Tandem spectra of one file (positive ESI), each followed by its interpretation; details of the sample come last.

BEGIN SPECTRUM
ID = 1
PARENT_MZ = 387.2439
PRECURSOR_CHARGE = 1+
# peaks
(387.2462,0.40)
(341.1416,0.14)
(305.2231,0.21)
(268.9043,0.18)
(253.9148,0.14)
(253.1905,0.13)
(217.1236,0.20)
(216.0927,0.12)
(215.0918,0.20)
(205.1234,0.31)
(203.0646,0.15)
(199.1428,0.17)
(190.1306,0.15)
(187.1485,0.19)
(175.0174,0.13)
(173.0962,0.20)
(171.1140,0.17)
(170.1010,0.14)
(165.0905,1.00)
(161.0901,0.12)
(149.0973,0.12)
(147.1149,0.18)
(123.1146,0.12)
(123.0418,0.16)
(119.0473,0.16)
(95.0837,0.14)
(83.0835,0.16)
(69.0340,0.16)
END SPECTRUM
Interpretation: Low-mass fragments fit 69.0340 C4H5O+. Formula: undetermined. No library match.

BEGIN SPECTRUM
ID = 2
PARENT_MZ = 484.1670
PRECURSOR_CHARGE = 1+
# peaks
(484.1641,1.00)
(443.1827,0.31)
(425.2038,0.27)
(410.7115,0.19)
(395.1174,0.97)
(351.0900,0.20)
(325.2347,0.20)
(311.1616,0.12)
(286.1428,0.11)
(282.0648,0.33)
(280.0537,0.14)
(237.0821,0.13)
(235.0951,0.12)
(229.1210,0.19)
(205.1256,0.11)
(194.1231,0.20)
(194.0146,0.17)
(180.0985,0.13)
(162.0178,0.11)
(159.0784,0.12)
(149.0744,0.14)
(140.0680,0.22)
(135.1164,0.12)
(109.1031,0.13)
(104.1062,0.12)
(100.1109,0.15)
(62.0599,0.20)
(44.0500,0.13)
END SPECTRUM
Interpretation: Low-mass fragments fit 135.1164 C10H15+, 104.1062 C5H14NO+, 62.0599 C2H8NO+, 44.0500 C2H6N+. Formula: undetermined. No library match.

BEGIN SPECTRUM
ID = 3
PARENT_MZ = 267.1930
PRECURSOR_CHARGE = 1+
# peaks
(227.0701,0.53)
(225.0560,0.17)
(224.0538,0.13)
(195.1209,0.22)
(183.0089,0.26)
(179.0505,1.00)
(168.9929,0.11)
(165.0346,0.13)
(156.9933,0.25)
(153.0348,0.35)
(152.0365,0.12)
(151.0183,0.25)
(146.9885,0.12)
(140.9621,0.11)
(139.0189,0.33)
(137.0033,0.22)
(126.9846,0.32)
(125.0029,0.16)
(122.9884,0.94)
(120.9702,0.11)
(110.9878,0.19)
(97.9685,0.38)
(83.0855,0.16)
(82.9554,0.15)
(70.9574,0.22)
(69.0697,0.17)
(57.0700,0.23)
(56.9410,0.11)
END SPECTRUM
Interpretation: Low-mass fragments fit 83.0855 C6H11+, 69.0697 C5H9+, 57.0700 C4H9+. Formula: undetermined. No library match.

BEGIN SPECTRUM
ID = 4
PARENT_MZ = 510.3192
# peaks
(510.3160,1.00) "precursor"
(492.2882,0.16)
(479.1965,0.08)
(455.9401,0.07)
(431.3602,0.04)
(430.3489,0.04)
(421.9444,0.10)
(408.2220,0.07)
(403.0729,0.07)
(388.2732,0.04)
(374.0521,0.04)
(349.2314,0.05)
(335.7525,0.08)
(335.2515,0.13)
(309.1783,0.04)
(291.2195,0.08)
(271.2036,0.06)
(263.1232,0.05)
(240.0294,0.05)
(217.0285,0.05)
(213.0190,0.06)
(209.0775,0.06)
(184.0719,0.67) "C9H12O4+•"
(175.1471,0.15) "C13H19+"
(110.0682,0.08)
(104.1065,0.70) "C5H14NO+"
(95.0859,0.09) "C7H11+"
(58.0660,0.07) "C3H8N+"
END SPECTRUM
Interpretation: A weak lead: PC 16:0, C24H48NO8P, [M+H]+.

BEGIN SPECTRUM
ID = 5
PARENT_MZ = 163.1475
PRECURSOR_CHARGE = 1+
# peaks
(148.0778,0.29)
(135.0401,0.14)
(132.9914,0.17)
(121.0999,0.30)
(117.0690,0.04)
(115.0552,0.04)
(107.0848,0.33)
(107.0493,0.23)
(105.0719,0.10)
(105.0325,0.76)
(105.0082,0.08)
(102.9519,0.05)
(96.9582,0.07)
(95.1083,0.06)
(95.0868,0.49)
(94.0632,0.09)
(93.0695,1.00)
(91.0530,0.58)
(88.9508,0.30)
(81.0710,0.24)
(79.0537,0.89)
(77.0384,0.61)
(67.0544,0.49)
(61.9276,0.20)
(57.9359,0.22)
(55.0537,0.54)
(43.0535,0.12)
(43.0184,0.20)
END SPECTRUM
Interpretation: Ion formula probably C12H19+. The call may need more than this one scan.

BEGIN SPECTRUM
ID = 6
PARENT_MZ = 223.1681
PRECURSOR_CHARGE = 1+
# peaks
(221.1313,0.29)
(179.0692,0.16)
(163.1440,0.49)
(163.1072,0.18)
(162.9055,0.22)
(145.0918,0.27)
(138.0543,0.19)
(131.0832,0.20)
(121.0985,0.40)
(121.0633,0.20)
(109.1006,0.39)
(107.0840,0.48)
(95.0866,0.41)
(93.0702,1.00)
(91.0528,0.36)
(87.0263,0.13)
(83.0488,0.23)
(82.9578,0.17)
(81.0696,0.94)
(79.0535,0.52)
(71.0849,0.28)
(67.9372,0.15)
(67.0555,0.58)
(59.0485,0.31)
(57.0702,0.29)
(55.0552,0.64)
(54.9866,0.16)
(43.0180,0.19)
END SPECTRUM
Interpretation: Likely formula C14H22O2 ([M+H]+, ion C14H23O2+).

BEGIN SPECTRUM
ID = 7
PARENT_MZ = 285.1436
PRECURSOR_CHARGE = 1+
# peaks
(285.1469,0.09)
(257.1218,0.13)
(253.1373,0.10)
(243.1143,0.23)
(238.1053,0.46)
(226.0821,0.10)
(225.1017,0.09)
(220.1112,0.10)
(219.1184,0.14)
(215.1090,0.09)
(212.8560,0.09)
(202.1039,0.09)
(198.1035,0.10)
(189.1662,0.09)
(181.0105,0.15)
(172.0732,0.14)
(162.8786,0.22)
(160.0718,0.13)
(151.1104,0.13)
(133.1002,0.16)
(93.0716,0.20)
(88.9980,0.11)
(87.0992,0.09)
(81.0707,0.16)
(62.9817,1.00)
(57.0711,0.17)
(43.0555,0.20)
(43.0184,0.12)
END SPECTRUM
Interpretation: Low-mass fragments fit 133.1002 C10H13+, 43.0184 C2H3O+. Formula: undetermined. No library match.

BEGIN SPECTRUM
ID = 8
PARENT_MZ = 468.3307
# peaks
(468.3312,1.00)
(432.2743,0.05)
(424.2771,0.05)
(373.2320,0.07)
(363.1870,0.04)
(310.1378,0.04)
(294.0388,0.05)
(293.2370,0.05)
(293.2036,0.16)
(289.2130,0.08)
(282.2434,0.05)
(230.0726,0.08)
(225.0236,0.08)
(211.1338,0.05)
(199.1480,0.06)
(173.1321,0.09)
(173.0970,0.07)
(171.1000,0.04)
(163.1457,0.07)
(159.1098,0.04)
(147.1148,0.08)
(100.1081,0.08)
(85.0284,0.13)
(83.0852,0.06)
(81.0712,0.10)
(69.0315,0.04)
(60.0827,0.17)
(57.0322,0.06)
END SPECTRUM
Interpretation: Low-mass fragments fit 173.1321 C13H17+, 85.0284 C4H5O2+, 83.0852 C6H11+. Formula: undetermined. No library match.

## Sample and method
Source: Homo sapiens
MS platform: 6545 Q-TOF LC/MS
Project: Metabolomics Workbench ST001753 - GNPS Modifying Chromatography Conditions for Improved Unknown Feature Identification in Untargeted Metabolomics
